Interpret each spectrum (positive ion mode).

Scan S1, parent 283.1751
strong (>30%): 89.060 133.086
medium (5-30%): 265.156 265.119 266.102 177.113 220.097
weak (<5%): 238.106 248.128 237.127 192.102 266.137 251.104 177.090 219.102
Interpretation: Candidate ion formulas, none certain: C12H27O7+ 0.60. The first would be C12H26O7 as [M+H]+. Under C12H27O7+: fragments: 177.113 C8H17O4+, 133.086 C6H13O3+, 89.060 C4H9O2+. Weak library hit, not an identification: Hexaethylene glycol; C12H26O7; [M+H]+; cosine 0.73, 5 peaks. tR 172 s.

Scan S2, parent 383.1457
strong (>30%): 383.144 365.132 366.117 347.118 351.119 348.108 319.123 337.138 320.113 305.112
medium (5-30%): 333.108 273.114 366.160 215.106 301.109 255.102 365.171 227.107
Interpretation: Formula: undetermined. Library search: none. tR 173 s.

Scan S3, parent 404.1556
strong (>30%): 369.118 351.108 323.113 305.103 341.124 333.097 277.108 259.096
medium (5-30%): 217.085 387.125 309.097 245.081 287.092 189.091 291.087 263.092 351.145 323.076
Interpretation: Candidate ion formulas, none certain: C17H26NO10+ 0.77. The first would be C17H22O10 as [M+NH4]+. Under C17H26NO10+: fragments: 369.118 C17H21O9+, 351.108 C17H19O8+, 341.124 C16H21O8+, 333.097 C17H17O7+, 323.113 C16H19O7+, 323.076 C15H15O8+, 305.103 C16H17O6+, 291.087 C15H15O6+, 287.092 C16H15O5+, 277.108 C15H17O5+, 263.092 C14H15O5+, 259.096 C15H15O4+, 245.081 C14H13O4+, 189.091 C12H13O2+. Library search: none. tR 174 s.

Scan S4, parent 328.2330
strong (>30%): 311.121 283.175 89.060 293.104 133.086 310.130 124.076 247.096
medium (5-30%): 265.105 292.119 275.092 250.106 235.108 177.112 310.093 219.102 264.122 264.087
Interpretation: Composition C14H34NO7+; not identified further. Some main peaks are unassigned, so the spectrum may be mixed. tR 176 s.

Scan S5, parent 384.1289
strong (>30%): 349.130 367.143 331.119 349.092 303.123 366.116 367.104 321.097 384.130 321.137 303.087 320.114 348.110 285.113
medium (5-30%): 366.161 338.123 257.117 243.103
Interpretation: Ion formula probably C17H22NO9+. tR 177 s.
Annotated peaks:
384.130 C17H22NO9+ precursor
367.104 C17H19O9+ (NH3 lost)
349.092 C17H17O8+ (H2O + NH3 lost)
348.110 C17H18NO7+ (2 H2O lost)
321.097 C16H17O7+ (CH5NO2 lost)
320.114 C16H18NO6+ (CH2O2 + H2O lost)
303.087 C16H15O6+ (CH7NO3 lost)
243.103 C15H15O3+ (C2H7NO6 lost)

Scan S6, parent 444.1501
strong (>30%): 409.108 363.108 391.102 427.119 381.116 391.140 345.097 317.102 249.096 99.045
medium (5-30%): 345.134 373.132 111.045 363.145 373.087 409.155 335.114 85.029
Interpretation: Ion C19H26NO11+, likely [M+NH4]+ of C19H22O11; structure open. tR 176 s.
Annotated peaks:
363.108 C18H19O8+ (CH7NO3 lost)
345.097 C18H17O7+ (CH9NO4 lost)
335.114 C17H19O7+ (C2H7NO4 lost)
317.102 C17H17O6+ (C2H9NO5 lost)
111.045 C6H7O2+
99.045 C5H7O2+
85.029 C4H5O2+

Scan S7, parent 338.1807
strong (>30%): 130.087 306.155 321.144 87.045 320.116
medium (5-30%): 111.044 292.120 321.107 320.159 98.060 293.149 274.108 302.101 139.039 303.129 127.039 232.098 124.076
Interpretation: Ion formula probably C14H28NO8+. The call may need more than this one scan. tR 167 s.
Annotated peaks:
306.155 C13H24NO7+ (CH4O lost)
139.039 C7H7O3+ (C7H21NO5 lost)
130.087 C6H12NO2+
127.039 C6H7O3+
124.076 C7H10NO+
111.044 C6H7O2+
98.060 C5H8NO+
87.045 C4H7O2+

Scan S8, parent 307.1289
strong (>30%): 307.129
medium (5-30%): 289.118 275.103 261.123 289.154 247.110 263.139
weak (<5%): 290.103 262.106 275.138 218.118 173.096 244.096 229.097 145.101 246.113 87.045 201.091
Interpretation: Composition C15H19N2O5+; not identified further. tR 171 s.

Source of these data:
Source given for the study: environmental samples
Mass spectrometer: Q Exactive
Study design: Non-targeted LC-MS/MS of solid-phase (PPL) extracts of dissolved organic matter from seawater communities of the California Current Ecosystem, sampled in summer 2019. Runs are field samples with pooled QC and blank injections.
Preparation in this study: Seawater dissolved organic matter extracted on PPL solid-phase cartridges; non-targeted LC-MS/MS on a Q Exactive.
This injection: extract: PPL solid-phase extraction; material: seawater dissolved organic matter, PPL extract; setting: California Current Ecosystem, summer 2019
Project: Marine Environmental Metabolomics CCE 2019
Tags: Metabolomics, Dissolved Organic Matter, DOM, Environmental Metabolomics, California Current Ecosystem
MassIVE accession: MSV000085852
